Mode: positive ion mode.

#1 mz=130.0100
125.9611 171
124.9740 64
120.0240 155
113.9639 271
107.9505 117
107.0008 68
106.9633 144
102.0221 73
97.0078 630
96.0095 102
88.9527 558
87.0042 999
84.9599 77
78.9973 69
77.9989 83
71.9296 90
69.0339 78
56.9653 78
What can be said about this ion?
Neutral losses: HNCO to 87.0042. Small ions: 69.0339 C4H5O+. tR 0.5 min.

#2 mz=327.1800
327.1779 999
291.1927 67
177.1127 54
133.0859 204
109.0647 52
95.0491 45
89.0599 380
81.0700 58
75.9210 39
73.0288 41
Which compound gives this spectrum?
Candidate ion formulas, none certain: C17H27O6+, score 0.70. Assuming C17H27O6+: fragment formulas: 177.1127 C8H17O4+, 133.0859 C6H13O3+, 109.0647 C7H9O+, 95.0491 C6H7O+, 89.0599 C4H9O2+, 81.0700 C6H9+, 73.0288 C3H5O2+. tR 2.6 min.

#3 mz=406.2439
406.2458 999 C19H36NO8+ precursor
388.2342 296 C19H34NO7+
243.1350 58
242.1237 52 C8H20NO7+
236.1493 470 C10H22NO5+
111.0797 53 C7H11O+
107.0492 47 C7H7O+
86.0967 111
74.8728 42
What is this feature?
The ion is C19H36NO8+. This scan alone may not settle the call. tR 2.1 min.

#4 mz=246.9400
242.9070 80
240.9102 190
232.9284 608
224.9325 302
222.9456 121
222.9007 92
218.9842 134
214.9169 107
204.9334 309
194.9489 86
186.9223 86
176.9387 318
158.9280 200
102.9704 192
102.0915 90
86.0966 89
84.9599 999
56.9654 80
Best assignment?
Likely inorganic or metal-containing ion. tR 0.4 min.

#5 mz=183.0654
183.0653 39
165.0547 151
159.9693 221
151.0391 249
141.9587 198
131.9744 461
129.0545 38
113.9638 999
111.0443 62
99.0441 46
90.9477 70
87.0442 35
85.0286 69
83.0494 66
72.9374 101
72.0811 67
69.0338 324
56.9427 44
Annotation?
Likely formula C9H10O4 ([M+H]+, ion C9H11O4+). Some main peaks are unassigned, so the spectrum may be mixed. tR 2.9 min.

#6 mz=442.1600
313.7754 19
239.0959 26
238.0937 999
232.9288 29
230.2075 17
221.0868 28
220.0833 990 C9H10N5O2+
215.2311 21
193.0718 23
192.0889 28
178.0730 155 C7H8N5O+
177.0374 20
174.2097 21
97.0285 22
87.9278 19
82.8729 20
71.0130 33
63.0795 16
Annotation?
Likely formula C17H23N5O9 ([M+H]+, ion C17H24N5O9+). Likely class: Pteridines and derivatives. tR 0.4 min.

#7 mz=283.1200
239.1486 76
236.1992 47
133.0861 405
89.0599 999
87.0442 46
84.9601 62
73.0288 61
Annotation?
Candidate ion formulas, none certain: C11H23O6S+, score 0.63. The first would be C11H22O6S as [M+H]+. Assuming C11H23O6S+: fragment formulas: 239.1486 C10H23O6+, 133.0861 C6H13O3+, 89.0599 C4H9O2+, 87.0442 C4H7O2+, 73.0288 C3H5O2+. tR 1.6 min.

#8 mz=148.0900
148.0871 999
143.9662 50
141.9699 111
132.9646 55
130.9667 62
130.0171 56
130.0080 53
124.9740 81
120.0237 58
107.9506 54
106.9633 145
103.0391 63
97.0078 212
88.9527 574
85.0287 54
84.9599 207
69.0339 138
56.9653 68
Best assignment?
Small ions: 69.0339 C4H5O+. tR 0.4 min.

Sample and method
Source given for the study: environmental samples
Instrument: Q Exactive
Study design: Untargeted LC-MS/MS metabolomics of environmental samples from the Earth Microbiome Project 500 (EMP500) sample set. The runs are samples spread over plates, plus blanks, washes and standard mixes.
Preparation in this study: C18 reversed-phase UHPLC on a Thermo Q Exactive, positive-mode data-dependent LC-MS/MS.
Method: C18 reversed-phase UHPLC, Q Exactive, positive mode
Data set: EMP 500 Metabolomics
